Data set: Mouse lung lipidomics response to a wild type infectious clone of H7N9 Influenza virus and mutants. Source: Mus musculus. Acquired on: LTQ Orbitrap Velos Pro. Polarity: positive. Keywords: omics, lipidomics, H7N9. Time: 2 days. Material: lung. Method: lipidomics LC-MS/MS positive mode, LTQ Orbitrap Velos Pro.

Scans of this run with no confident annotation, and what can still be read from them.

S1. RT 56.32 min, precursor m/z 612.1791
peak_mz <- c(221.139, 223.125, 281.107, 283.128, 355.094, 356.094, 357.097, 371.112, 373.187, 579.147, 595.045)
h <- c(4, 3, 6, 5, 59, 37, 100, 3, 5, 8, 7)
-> Candidate ion formulas, none certain: C29H30N3O12+, score 0.13. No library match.

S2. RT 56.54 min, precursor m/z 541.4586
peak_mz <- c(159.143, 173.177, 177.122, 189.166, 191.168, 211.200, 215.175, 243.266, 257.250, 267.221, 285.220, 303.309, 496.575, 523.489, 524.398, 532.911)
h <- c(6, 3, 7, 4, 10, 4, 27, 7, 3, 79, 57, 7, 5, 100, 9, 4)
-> Best ion formula, uncertain: C36H61O3+. Much of the strong signal is not assigned to this ion.

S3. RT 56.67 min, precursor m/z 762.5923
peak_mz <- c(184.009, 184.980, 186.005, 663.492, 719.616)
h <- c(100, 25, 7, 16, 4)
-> Best ion formula, uncertain: C42H85NO8P+. A better scan would help confirm this.
